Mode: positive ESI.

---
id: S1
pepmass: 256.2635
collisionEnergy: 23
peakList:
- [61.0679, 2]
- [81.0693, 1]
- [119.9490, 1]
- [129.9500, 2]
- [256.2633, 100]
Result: Best ion formula, uncertain: C16H34NO+. Retention 24.2 min.

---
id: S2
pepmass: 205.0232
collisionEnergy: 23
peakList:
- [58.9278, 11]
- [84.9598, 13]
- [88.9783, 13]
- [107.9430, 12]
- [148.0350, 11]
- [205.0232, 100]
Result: Likely inorganic or metal-containing ion. The spectrum may be mixed. Retention 24.2 min.

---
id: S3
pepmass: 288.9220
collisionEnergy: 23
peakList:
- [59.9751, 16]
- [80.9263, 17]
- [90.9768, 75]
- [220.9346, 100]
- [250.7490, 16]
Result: Likely inorganic or metal-containing ion. Retention 24.2 min.

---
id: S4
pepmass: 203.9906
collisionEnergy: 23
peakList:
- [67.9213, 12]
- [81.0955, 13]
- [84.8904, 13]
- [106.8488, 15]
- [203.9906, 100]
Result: Likely inorganic or metal-containing ion. Retention 24.3 min.

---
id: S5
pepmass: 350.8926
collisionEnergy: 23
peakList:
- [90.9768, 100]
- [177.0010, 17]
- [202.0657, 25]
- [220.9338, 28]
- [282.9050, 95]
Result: Likely inorganic or metal-containing ion. Retention 24.3 min.

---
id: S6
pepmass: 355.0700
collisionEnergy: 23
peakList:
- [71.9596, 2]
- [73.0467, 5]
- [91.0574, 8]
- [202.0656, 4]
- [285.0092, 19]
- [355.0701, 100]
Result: Likely siloxane background ion. A better scan would help confirm this. Retention 24.3 min.

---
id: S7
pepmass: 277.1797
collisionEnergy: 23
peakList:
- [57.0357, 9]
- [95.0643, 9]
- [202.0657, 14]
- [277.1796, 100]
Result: Best ion formula, uncertain: C17H25O3+. A better scan would help confirm this. Retention 24.3 min.

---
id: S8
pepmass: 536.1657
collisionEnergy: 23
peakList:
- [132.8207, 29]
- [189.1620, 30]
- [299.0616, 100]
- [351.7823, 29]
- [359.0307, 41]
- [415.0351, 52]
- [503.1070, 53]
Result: Likely siloxane background ion. Retention 24.3 min.

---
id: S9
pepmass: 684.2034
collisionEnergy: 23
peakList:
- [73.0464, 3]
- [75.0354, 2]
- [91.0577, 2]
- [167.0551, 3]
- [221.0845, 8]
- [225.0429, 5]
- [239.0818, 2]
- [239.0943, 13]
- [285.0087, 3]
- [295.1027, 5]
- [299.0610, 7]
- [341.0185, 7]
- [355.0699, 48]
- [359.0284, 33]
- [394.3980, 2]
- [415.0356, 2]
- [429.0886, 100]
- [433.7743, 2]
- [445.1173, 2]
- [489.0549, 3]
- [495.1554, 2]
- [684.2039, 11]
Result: Likely siloxane background ion. Retention 24.3 min.

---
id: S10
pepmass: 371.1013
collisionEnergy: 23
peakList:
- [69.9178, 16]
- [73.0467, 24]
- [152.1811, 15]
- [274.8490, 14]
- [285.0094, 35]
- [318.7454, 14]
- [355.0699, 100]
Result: Likely siloxane background ion. Retention 24.3 min.

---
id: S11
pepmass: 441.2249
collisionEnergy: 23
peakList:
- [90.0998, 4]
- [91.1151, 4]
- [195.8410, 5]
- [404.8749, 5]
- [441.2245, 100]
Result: Best ion formula, uncertain: C24H34NaO6+. A better scan would help confirm this. Retention 24.3 min.

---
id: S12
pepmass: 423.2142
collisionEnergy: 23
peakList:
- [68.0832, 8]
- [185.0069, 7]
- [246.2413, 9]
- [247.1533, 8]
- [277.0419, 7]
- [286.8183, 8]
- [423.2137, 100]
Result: Best ion formula, uncertain: C24H32NaO5+. Another ion of the same compound would help confirm this. Retention 24.3 min.

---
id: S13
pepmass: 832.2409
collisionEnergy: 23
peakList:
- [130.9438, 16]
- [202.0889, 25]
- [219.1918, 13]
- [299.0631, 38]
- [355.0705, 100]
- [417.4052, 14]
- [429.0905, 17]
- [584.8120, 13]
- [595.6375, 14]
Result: Likely siloxane background ion. A better scan would help confirm this. Retention 24.3 min.

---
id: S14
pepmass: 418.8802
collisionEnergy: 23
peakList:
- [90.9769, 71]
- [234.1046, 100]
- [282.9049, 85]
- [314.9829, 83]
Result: Likely inorganic or metal-containing ion. The spectrum may be mixed. Retention 24.3 min.

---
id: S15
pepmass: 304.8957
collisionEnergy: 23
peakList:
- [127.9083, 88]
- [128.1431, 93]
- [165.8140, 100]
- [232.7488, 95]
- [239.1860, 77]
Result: Likely inorganic or metal-containing ion. Retention 24.4 min.

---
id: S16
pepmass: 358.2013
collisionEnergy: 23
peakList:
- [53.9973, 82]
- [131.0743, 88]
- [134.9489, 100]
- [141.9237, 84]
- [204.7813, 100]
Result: Best ion formula, uncertain: C21H28NO4+. Retention 24.4 min.

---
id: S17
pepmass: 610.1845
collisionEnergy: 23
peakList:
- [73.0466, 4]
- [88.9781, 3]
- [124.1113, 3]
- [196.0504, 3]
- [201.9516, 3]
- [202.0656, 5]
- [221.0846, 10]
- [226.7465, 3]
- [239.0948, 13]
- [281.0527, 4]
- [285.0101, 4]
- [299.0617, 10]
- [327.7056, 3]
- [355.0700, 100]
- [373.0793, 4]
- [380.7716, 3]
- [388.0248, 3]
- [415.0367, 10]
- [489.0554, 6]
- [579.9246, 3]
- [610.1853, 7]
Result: Likely siloxane background ion. Retention 24.4 min.

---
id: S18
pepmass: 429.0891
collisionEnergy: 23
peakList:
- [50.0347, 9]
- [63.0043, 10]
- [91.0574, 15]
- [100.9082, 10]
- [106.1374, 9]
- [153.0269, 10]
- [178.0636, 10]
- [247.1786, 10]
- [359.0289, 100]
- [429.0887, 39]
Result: Likely siloxane background ion. A better scan would help confirm this. Retention 24.4 min.

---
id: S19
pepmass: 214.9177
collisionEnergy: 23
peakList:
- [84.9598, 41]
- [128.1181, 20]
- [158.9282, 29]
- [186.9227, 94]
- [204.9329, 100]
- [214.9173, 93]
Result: Likely inorganic or metal-containing ion. Retention 24.4 min.

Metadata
Organism or sample type: Homo sapiens
Mass spectrometer: Thermo Orbitrap Exploris 240
Material: cultured fibroblast cells
Strain: HFF-hTERT fibroblasts
Time: 72 hours post infection
Treatment: HCMV infection (TB40/E-GFP)
Study: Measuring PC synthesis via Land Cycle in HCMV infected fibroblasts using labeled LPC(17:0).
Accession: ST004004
